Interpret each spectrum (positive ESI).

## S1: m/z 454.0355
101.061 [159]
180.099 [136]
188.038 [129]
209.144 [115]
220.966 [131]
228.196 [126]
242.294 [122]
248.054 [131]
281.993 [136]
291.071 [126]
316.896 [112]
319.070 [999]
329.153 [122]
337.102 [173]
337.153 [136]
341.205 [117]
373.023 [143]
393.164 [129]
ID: Best ion formula, uncertain: C22H14Cl2N3O4+. Elutes at 7.5 min.

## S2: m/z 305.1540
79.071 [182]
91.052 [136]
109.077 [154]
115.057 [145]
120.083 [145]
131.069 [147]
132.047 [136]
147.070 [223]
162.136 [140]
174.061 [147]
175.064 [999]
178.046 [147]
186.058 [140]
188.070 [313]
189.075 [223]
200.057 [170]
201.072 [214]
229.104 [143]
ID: By mass alone: 109.077 C6H9N2+. Elutes at 10.4 min.

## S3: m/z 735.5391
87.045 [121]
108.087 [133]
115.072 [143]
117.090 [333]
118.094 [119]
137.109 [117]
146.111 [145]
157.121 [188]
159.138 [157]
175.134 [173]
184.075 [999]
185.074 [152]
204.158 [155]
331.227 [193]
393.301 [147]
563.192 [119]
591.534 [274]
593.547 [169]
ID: By mass alone: 137.109 C8H13N2+, 87.045 C4H7O2+. Elutes at 9.7 min.

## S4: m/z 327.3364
77.039 [74] (C6H5+)
85.105 [103]
95.084 [83]
97.099 [88]
142.119 [83]
146.025 [81]
174.159 [94]
189.075 [85]
239.231 [170]
256.226 [75]
256.266 [227] (C16H34NO+ (loss of C4H9N))
257.264 [82]
259.280 [75]
309.300 [78]
310.310 [999] (C20H40NO+ (loss of NH3))
311.315 [224]
312.315 [90]
327.334 [83] (precursor)
ID: Ion C20H43N2O+, likely [M+H]+ of C20H42N2O; structure open. (p = 0.86). Elutes at 6.7 min.
Candidates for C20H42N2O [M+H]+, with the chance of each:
- 0.16 N-(2-aminoethyl)octadecanamide, CCCCCCCCCCCCCCCCCC(=O)NCCN
- 0.16 palmitoylputrescine, CCCCCCCCCCCCCCCC(=O)NCCCCN
- 0.68 not listed

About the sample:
Source given for the study: Homo sapiens
Instrument: maXis
Preparation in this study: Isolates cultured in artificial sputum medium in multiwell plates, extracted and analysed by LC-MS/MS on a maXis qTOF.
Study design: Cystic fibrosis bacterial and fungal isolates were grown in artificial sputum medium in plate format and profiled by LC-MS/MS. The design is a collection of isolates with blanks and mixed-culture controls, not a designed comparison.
Material: culture
Medium: artificial sputum medium
Data set: CF Strains ASM Media
Tags: Cystic Fibrosis, isolates, pathogen
